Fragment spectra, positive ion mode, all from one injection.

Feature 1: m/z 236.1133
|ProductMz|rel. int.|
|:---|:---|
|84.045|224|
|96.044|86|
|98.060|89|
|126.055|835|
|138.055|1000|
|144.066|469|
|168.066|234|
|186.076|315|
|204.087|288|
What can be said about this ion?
Likely Methyl 2-acetamido-2-deoxy-glucopyranoside, COC1OC(CO)C(O)C(O)C1NC(C)=O or a close isomer (C9H17NO6, [M+H]+). Likely class: Organooxygen compounds. Elutes at 0.5 min.
Annotated peaks: 204.087: C8H14NO5+ (loss of CH4O); 186.076: C8H12NO4+ (loss of CH6O2); 168.066: C8H10NO3+ (loss of CH8O3); 144.066: C6H10NO3+ (loss of C3H8O3); 138.055: C7H8NO2+ (loss of C2H10O4); 126.055: C6H8NO2+; 98.060: C5H8NO+; 96.044: C5H6NO+; 84.045: C4H6NO+

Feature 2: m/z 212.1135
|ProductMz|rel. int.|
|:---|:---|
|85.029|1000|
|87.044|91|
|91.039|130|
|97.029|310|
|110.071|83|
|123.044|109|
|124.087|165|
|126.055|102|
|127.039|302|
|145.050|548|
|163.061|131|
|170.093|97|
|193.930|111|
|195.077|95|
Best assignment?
Tentatively Methyl beta-galactoside, COC1OC(CO)C(O)C(O)C1O or a related isomer (C7H14O6, [M+NH4]+). Likely class: Organooxygen compounds. Elutes at 0.5 min.
Annotated peaks: 163.061: C6H11O5+ (loss of CH7NO); 145.050: C6H9O4+ (loss of CH9NO2); 127.039: C6H7O3+ (loss of CH11NO3); 123.044: C7H7O2+ (loss of H11NO4); 97.029: C5H5O2+; 91.039: C3H7O3+; 87.044: C4H7O2+; 85.029: C4H5O2+
Chance of each structure for C7H14O6 [M+NH4]+: Methyl beta-galactoside, COC1OC(CO)C(O)C(O)C1O 0.68; none of these 0.32

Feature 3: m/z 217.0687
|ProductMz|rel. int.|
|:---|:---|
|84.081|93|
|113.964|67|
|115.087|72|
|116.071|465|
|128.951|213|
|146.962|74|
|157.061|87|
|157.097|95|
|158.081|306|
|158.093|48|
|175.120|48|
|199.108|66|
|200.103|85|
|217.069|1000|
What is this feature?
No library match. No formula scored well. Fragments with one fitting formula: 157.061 C6H9N2O3+. Elutes at 0.5 min.

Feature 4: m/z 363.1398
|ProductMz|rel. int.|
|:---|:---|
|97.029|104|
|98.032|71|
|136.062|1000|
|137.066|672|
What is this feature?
Tentative composition C14H23N2O9+. A better scan would help confirm this. Elutes at 0.6 min.

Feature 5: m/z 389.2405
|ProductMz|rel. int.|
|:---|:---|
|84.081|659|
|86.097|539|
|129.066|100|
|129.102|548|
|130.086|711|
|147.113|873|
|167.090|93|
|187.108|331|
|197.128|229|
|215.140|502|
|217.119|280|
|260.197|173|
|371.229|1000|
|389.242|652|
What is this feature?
Ion C17H33N4O6+, likely [M+H]+ of C17H32N4O6; structure open. Likely class: Polypeptides. Elutes at 0.6 min.
Annotated peaks: 389.242: C17H33N4O6+ (precursor); 371.229: C17H31N4O5+ (loss of H2O); 260.197: C12H26N3O3+; 217.119: C9H17N2O4+; 215.140: C10H19N2O3+; 197.128: C10H17N2O2+; 187.108: C8H15N2O3+; 147.113: C6H15N2O2+; 130.086: C6H12NO2+; 129.102: C6H13N2O+; 129.066: C5H9N2O2+; 86.097: C5H12N+; 84.081: C5H10N+
Chance of each structure for C17H32N4O6 [M+H]+: glutamylleucyllysine, CC(C)CC(NC(=O)C(N)CCC(=O)O)C(=O)NC(CCCCN)C(=O)O 0.08; glutamylisoleucyllysine, CCC(C)C(NC(=O)C(N)CCC(=O)O)C(=O)NC(CCCCN)C(=O)O 0.03; none of these 0.89

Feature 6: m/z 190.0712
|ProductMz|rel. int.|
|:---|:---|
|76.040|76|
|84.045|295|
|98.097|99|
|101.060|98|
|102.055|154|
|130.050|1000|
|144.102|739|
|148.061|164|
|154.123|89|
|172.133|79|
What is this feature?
Tentatively N-acetyl-dl-glutamic acid, CC(=O)NC(CCC(=O)O)C(=O)O (C7H11NO5, [M+H]+). Likely class: Carboxylic acids and derivatives. Elutes at 0.6 min.
Annotated peaks: 148.061: C5H10NO4+ (loss of C2H2O); 130.050: C5H8NO3+ (loss of C2H4O2); 102.055: C4H8NO2+ (loss of C3H4O3); 101.060: C5H9O2+ (loss of C2H3NO3); 84.045: C4H6NO+; 76.040: C2H6NO2+
Chance of each structure for C7H11NO5 [M+H]+: N-acetyl-dl-glutamic acid, CC(=O)NC(CCC(=O)O)C(=O)O 0.57; none of these 0.43

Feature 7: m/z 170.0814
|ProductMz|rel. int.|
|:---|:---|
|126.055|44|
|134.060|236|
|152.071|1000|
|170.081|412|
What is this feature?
Likely pyridoxine, Cc1ncc(CO)c(CO)c1O (C8H11NO3, [M+H]+). Likely class: Pyridines and derivatives. Elutes at 0.6 min.
Annotated peaks: 170.081: C8H12NO3+ (precursor); 152.071: C8H10NO2+ (loss of H2O); 134.060: C8H8NO+ (loss of 2 H2O); 126.055: C6H8NO2+ (loss of C2H4O)
Chance of each structure for C8H11NO3 [M+H]+: pyridoxine, Cc1ncc(CO)c(CO)c1O 0.80; none of these 0.20

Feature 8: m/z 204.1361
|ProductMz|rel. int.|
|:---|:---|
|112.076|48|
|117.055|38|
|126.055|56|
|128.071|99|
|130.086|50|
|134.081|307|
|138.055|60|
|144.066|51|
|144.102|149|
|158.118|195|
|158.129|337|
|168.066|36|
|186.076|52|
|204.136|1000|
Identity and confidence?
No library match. No formula scored well. Fragments with one fitting formula: 158.129 C7H16N3O+, 158.118 C8H16NO2+, 144.102 C7H14NO2+, 144.066 C6H10NO3+, 134.081 C5H12NO3+, 130.086 C6H12NO2+, 128.071 C6H10NO2+, 117.055 C5H9O3+, 112.076 C6H10NO+. Elutes at 0.6 min.

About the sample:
Sample origin: Mus musculus
Acquired on: Q Exactive
Preparation in this study: Fecal extracts analysed by untargeted LC-MS/MS on a Q Exactive.
Study design: Fecal metabolomics of mice on normal chow or high-fat diet, given a bile salt hydrolase (BSH) treatment, an inactive BSH control, or a vehicle. The design tests how BSH activity and diet change the fecal metabolome.
Material: feces
Medium: normal chow diet
Treatment: vehicle
Data set: BSH diet mouse fecal QE
Tags: bile, bile salt hydrolase, diet, fecal
